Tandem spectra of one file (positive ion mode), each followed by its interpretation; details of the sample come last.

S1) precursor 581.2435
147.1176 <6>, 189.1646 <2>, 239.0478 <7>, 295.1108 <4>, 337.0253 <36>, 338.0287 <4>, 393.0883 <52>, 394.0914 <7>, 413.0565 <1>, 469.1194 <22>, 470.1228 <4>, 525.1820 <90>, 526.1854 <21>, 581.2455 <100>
Neutral losses: C4H8 to 525.1820. Small ions: 147.1176 C11H15+. Observed at 467 s.

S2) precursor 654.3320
177.1329 <6>, 231.1762 <6>, 309.2469 <6>, 314.0379 <8>, 369.4084 <6>, 393.0884 <8> <C15H23O8P2+>, 493.0764 <6>, 494.8152 <6>, 525.1630 <38>, 581.2446 <100> <C29H43O8P2+ (C4H11N lost)>, 609.9774 <7>, 626.1636 <6>, 637.3049 <29> <C33H51O8P2+ (NH3 lost)>, 642.8495 <6>
Ion C33H54NO8P2+, likely [M+NH4]+ of C33H50O8P2; structure open. This scan alone may not settle the call. Observed at 475 s.
Candidates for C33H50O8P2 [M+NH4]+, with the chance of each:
CC(C)(C)c1ccc(OP2(=O)OCC3(CO2)COP(=O)(Oc2ccc(C(C)(C)C)cc2C(C)(C)C)OC3)c(C(C)(C)C)c1 (28%)
none of these (72%)

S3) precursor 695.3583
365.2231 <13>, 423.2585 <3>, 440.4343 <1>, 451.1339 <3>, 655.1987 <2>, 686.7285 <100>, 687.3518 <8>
Ion formula probably C35H57N2O8P2+. This ion alone may not settle the call. Much of the strong signal is not assigned to this ion. Observed at 476 s.

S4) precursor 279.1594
106.1153 <1>, 110.0448 <1>, 121.1030 <2>, 149.0237 <100> <C8H5O3+>, 163.1126 <2>, 243.2151 <2>, 249.9498 <2>, 261.2217 <2>, 279.1566 <6> <C16H23O4+ (precursor)>
[M+H]+ of C16H22O4; a weak lead is Dibutyl phthalate, CCCCOC(=O)c1ccccc1C(=O)OCCCC or something close to it. Class: Benzene and substituted derivatives. Observed at 481 s.
Candidates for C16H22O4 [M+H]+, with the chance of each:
Dibutyl phthalate, CCCCOC(=O)c1ccccc1C(=O)OCCCC (51%)
Diisobutyl phthalate, CC(C)COC(=O)c1ccccc1C(=O)OCC(C)C (7%)
MEHP, CCCCC(CC)COC(=O)c1ccccc1C(=O)O (5%)
none of these (37%)

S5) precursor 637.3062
147.1175 <1>, 239.0473 <1>, 295.1104 <1>, 337.0250 <7> <C11H15O8P2+>, 393.0878 <17> <C15H23O8P2+>, 469.1184 <5> <C21H27O8P2+>, 525.1815 <38> <C25H35O8P2+>, 581.2446 <100> <C29H43O8P2+ (C4H8 lost)>, 637.3069 <13> <C33H51O8P2+ (precursor)>
Ion formula probably C33H51O8P2+. This ion alone may not settle the call. Observed at 484 s.

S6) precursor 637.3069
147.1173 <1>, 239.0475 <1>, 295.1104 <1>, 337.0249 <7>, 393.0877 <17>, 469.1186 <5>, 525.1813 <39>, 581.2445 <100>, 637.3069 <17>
Ranked ion formulas (unconfirmed): C29H49O15+ (92% of fragment height). Top candidate: [M+H]+ of C29H48O15. Under C29H49O15+: peaks explained: 581.2445 C25H41O15+, 525.1813 C21H33O15+, 469.1186 C17H25O15+, 393.0877 C11H21O15+, 337.0249 C7H13O15+. Neutral losses: C4H8 to 581.2445. Observed at 498 s.

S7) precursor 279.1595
100.9101 <1>, 105.9445 <1>, 109.1012 <2>, 115.8626 <1>, 125.0606 <4>, 126.0429 <1>, 149.0238 <100> <C8H5O3+>
[M+H]+ of C16H22O4; a weak lead is Dibutyl phthalate, CCCCOC(=O)c1ccccc1C(=O)OCCCC or something close to it. Class: Benzene and substituted derivatives. Observed at 500 s.
Candidates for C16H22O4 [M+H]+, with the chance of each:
Dibutyl phthalate, CCCCOC(=O)c1ccccc1C(=O)OCCCC (52%)
Diisobutyl phthalate, CC(C)COC(=O)c1ccccc1C(=O)OCC(C)C (6%)
Octyl hydrogen phthalate, CCCCCCCCOC(=O)c1ccccc1C(=O)O (4%)
none of these (38%)

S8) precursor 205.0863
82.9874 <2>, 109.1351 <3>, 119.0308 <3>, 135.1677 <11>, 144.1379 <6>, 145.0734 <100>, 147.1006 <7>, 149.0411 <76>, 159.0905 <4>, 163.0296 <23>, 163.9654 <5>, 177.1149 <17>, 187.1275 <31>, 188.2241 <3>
Ion formula probably C12H13O3+. This scan alone may not settle the call. Much of the strong signal is not assigned to this ion. Observed at 511 s.

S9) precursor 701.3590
101.0599 <1>, 189.0317 <15> <C7H10O4P+>, 241.0634 <22> <C11H14O4P+>, 245.0945 <38> <C11H18O4P+>, 297.1260 <1>, 301.1573 <3>, 313.1576 <1>, 315.1364 <2>, 345.1474 <2>, 371.1992 <2>, 401.2101 <100> <C20H34O6P+>, 701.3600 <2> <C35H59O10P2+ (precursor)>
Ion formula probably C35H59O10P2+. Observed at 512 s.

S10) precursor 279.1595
95.0846 <2>, 103.1117 <1>, 109.1002 <2>, 137.0962 <2>, 146.8304 <1>, 149.0237 <100> <C8H5O3+>, 213.2279 <1>, 245.1951 <1>, 279.1569 <6> <C16H23O4+ (precursor)>
[M+H]+ of C16H22O4; a weak lead is Dibutyl phthalate, CCCCOC(=O)c1ccccc1C(=O)OCCCC or something close to it. Observed at 513 s.
Candidates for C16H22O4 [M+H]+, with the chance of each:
Dibutyl phthalate, CCCCOC(=O)c1ccccc1C(=O)OCCCC (52%)
Diisobutyl phthalate, CC(C)COC(=O)c1ccccc1C(=O)OCC(C)C (7%)
MEHP, CCCCC(CC)COC(=O)c1ccccc1C(=O)O (5%)
none of these (36%)

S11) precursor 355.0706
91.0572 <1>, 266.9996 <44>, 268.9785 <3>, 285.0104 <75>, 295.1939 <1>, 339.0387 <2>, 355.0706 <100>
Reads as siloxane background ion. Observed at 515 s.

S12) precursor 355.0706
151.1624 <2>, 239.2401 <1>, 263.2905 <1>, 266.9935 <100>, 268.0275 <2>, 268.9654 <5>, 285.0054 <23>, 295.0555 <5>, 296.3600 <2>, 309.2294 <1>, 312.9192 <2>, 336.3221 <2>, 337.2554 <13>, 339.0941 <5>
Reads as siloxane background ion. This scan alone may not settle the call. Observed at 516 s.

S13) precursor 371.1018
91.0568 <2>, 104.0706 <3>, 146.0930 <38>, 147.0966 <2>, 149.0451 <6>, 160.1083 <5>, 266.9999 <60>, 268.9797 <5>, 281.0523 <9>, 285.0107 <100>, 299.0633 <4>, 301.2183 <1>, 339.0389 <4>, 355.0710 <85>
Reads as siloxane background ion. Observed at 521 s.

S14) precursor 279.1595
101.0513 <1>, 109.1003 <1>, 111.0460 <1>, 121.1018 <2>, 123.0810 <2>, 149.0238 <100> <C8H5O3+>, 203.1416 <1>, 279.1569 <8> <C16H23O4+ (precursor)>
[M+H]+ of C16H22O4; a weak lead is Dibutyl phthalate, CCCCOC(=O)c1ccccc1C(=O)OCCCC or something close to it. Class: Benzene and substituted derivatives. Observed at 523 s.
Candidates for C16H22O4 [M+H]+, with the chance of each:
Dibutyl phthalate, CCCCOC(=O)c1ccccc1C(=O)OCCCC (52%)
Diisobutyl phthalate, CC(C)COC(=O)c1ccccc1C(=O)OCC(C)C (7%)
MEHP, CCCCC(CC)COC(=O)c1ccccc1C(=O)O (5%)
none of these (36%)

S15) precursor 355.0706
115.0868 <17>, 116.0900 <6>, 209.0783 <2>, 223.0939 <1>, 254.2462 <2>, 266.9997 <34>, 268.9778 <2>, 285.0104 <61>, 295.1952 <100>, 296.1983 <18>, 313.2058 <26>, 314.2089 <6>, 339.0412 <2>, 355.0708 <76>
Reads as siloxane background ion. Observed at 527 s.

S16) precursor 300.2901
95.0856 <11> <C7H11+>, 97.1011 <2>, 109.1014 <8> <C8H13+>, 123.1172 <5> <C9H15+>, 137.1331 <3>, 239.2377 <9> <C16H31O+ (C2H7NO lost)>, 282.2800 <26> <C18H36NO+ (H2O lost)>, 283.2639 <92> <C18H35O2+ (NH3 lost)>, 300.2903 <100> <C18H38NO2+ (precursor)>
[M+H]+ of C18H37NO2; probably Palmitoylethanolamide, CCCCCCCCCCCCCCCC(=O)NCCO or a near isomer. Class: Organonitrogen compounds. Observed at 528 s.
Candidates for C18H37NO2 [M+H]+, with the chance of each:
Palmitoylethanolamide, CCCCCCCCCCCCCCCC(=O)NCCO (75%)
2-aminoethyl hexadecanoate, CCCCCCCCCCCCCCCC(=O)OCCN (4%)
none of these (21%)

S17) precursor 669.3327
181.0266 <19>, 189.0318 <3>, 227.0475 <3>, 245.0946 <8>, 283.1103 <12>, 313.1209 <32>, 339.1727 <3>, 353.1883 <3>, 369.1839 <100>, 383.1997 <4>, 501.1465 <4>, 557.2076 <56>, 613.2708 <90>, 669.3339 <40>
Ranked ion formulas (unconfirmed): C34H55O9P2+ (100% of fragment height). Neutral losses: C4H8 to 613.2708. Observed at 531 s.

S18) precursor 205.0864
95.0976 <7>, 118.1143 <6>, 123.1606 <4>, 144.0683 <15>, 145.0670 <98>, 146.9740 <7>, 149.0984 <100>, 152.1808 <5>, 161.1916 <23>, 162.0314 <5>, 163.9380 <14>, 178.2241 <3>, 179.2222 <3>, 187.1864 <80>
Ion formula probably C12H13O3+. This scan alone may not settle the call. Much of the strong signal is not assigned to this ion. Observed at 537 s.

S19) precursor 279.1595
97.0979 <1>, 121.1001 <1>, 149.0237 <100> <C8H5O3+>, 219.0352 <1>, 233.1566 <1>, 261.2227 <1>, 279.1573 <8> <C16H23O4+ (precursor)>
[M+H]+ of C16H22O4; a weak lead is Dibutyl phthalate, CCCCOC(=O)c1ccccc1C(=O)OCCCC or something close to it. Class: Benzene and substituted derivatives. Observed at 543 s.
Candidates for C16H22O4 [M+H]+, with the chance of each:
Dibutyl phthalate, CCCCOC(=O)c1ccccc1C(=O)OCCCC (52%)
Diisobutyl phthalate, CC(C)COC(=O)c1ccccc1C(=O)OCC(C)C (7%)
MEHP, CCCCC(CC)COC(=O)c1ccccc1C(=O)O (5%)
none of these (36%)

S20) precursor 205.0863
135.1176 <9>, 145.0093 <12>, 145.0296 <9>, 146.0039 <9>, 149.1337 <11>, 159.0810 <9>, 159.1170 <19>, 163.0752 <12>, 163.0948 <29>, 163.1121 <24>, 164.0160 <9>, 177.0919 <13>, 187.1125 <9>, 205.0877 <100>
Ion formula probably C12H13O3+. This scan alone may not settle the call. Observed at 545 s.

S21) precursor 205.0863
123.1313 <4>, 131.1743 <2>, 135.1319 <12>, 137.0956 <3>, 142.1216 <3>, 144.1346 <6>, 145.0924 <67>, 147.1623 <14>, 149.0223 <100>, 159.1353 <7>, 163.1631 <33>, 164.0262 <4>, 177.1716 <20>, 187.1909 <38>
Ion formula probably C12H13O3+. This scan alone may not settle the call. Much of the strong signal is not assigned to this ion. Observed at 546 s.

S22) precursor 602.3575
133.0861 <1>, 166.0227 <31> <C4H5N3NaO3+>, 178.0244 <1>, 219.1748 <22> <C15H23O+ (*Cc1cc(C(C)(C)C)c(O)c(C(C)(C)C)c1)>, 241.1569 <3> <C15H22NaO+>, 384.1901 <26> <C19H27N3NaO4+>, 602.3572 <100> <C34H49N3NaO5+ (precursor)>
Likely Cn1c(=O)n(Cc2cc(C(C)(C)C)c(O)c(C(C)(C)C)c2)c(=O)n(Cc2cc(C(C)(C)C)c(O)c(C(C)(C)C)c2)c1=O (C34H49N3O5, [M+Na]+). Observed at 553 s.
Candidates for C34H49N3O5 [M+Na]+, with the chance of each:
Cn1c(=O)n(Cc2cc(C(C)(C)C)c(O)c(C(C)(C)C)c2)c(=O)n(Cc2cc(C(C)(C)C)c(O)c(C(C)(C)C)c2)c1=O (77%)
none of these (23%)

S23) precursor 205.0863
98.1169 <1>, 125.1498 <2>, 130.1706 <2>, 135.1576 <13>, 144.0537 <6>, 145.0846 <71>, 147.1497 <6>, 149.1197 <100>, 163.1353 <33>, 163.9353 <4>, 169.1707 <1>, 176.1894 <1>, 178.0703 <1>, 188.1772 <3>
Ion formula probably C12H13O3+. This scan alone may not settle the call. Much of the strong signal is not assigned to this ion. Observed at 558 s.

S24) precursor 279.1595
109.1016 <1>, 123.0806 <1>, 137.0971 <2>, 149.0237 <100> <C8H5O3+>, 241.7435 <1>, 261.1120 <2>, 279.1557 <7>
[M+H]+ of C16H22O4; a weak lead is Dibutyl phthalate, CCCCOC(=O)c1ccccc1C(=O)OCCCC or something close to it. Observed at 564 s.
Candidates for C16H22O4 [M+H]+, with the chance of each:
Dibutyl phthalate, CCCCOC(=O)c1ccccc1C(=O)OCCCC (52%)
Diisobutyl phthalate, CC(C)COC(=O)c1ccccc1C(=O)OCC(C)C (7%)
MEHP, CCCCC(CC)COC(=O)c1ccccc1C(=O)O (5%)
none of these (36%)

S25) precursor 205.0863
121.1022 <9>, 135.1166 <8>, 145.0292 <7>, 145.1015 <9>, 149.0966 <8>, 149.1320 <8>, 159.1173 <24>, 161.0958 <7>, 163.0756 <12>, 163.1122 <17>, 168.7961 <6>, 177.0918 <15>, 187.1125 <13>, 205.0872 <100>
Ion formula probably C12H13O3+. This scan alone may not settle the call. Observed at 567 s.

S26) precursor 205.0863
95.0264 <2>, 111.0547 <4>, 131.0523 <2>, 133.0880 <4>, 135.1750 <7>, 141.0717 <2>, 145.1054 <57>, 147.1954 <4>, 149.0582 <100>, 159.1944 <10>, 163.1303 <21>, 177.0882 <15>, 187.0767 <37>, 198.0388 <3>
Ion formula probably C12H13O3+. Much of the strong signal is not assigned to this ion. Observed at 568 s.

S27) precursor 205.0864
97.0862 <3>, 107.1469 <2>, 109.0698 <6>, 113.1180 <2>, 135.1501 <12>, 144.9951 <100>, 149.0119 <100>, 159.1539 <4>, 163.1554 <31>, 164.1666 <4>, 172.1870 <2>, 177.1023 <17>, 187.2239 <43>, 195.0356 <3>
Ion formula probably C12H13O3+. This scan alone may not settle the call. Much of the strong signal is not assigned to this ion. Observed at 588 s.

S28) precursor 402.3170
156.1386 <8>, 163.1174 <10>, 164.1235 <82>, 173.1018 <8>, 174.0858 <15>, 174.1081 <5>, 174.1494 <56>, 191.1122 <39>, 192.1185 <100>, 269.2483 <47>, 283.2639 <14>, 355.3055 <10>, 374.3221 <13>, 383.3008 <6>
Neutral losses: CO to 374.3221. Small ions: 174.1494 C9H20NO2+, 156.1386 C9H18NO+. Observed at 590 s.

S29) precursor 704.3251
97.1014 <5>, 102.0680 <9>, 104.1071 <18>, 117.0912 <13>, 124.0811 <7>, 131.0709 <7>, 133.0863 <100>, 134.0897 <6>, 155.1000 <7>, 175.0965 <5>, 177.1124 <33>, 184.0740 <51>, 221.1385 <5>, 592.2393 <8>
Small ions: 133.0863 C6H13O3+, 131.0709 C6H11O3+, 117.0912 C6H13O2+, 104.1071 C5H14NO+, 97.1014 C7H13+. Commonly read as 133.0863 (polyethylene glycol unit), 104.1071 (choline), though other structures fit. Observed at 597 s.

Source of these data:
Source: Homo sapiens
Instrument: LTQ Velos ETD
Material: cerebrospinal fluid
Clinical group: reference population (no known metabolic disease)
Method: lipidomics LC-MS/MS positive mode
Data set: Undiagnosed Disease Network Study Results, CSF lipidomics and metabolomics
